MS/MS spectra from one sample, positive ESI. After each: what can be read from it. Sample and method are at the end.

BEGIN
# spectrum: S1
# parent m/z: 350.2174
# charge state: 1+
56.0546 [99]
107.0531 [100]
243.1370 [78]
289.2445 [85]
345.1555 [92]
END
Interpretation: Ion formula probably C16H32NO7+. This ion alone may not settle the call. Some main peaks are unassigned, so the spectrum may be mixed. Retention time: 6.2 min. Energy setting: 30.

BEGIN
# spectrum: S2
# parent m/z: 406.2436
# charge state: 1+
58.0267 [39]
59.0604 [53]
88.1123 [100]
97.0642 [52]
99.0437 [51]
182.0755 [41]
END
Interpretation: Ion formula probably C19H36NO8+. This scan alone may not settle the call. Confidence 0.87. Retention time: 6.3 min. Energy setting: 30.
Peak formulas, by exact mass: 99.0437 C5H7O2+ | 97.0642 C6H9O+ | 88.1123 C5H14N+

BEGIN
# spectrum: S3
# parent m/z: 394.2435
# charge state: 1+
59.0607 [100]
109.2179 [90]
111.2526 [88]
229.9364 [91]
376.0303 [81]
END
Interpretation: Ion formula probably C18H36NO8+. This ion alone may not settle the call. Some main peaks are unassigned, so the spectrum may be mixed. The spectrum may be mixed. Retention time: 6.2 min. Energy setting: 30.

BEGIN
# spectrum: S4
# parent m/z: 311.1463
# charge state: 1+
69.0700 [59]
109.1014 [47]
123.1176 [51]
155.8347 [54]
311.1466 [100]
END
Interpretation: Ion formula probably C14H24NaO6+. This ion alone may not settle the call. Confidence 0.69. The spectrum may be mixed. Retention time: 6.2 min. Energy setting: 30.
Peak formulas, by exact mass: 311.1466 C14H24NaO6+ (precursor) | 109.1014 C8H13+ | 69.0700 C5H9+

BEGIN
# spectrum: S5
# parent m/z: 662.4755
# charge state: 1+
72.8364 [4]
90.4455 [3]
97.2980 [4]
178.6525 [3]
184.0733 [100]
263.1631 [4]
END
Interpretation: Composition C35H69NO8P+; not identified further. Class: Glycerophospholipids. This scan alone may not settle the call. Confidence 0.95. Retention time: 6.2 min. Energy setting: 30.
Peak formulas, by exact mass: 184.0733 C5H15NO4P+

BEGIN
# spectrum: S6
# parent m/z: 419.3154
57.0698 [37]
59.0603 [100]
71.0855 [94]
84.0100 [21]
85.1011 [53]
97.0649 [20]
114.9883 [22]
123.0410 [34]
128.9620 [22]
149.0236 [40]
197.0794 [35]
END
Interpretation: Composition C26H43O4+; not identified further. Class: Benzene and substituted derivatives. This scan alone may not settle the call. Confidence 0.98. The spectrum may be mixed. Retention time: 6.2 min. Energy setting: 30.
Peak formulas, by exact mass: 149.0236 C8H5O3+ | 97.0649 C6H9O+ | 85.1011 C6H13+ | 71.0855 C5H11+ | 57.0698 C4H9+

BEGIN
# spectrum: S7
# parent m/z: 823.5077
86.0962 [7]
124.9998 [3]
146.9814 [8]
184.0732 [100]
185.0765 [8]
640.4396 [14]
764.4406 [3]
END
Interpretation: Composition C46H74NNaO8P+; not identified further. Class: Glycerophospholipids. The selected precursor is its M+1 isotope peak. Confidence 0.96. The spectrum may be mixed. Retention time: 6.2 min. Energy setting: 30.

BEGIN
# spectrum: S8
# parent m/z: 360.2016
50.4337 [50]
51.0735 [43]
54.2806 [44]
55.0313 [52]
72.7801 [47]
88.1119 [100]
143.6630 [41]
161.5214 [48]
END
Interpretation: Ion formula probably C17H30NO7+. This ion alone may not settle the call. Some main peaks are unassigned, so the spectrum may be mixed. The spectrum may be mixed. Retention time: 6.2 min. Energy setting: 30.

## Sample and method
Acquired on: Thermo Orbitrap ID-X Tribrid
Run type: pooled QC
Method: positive mode lipidomics, C18
This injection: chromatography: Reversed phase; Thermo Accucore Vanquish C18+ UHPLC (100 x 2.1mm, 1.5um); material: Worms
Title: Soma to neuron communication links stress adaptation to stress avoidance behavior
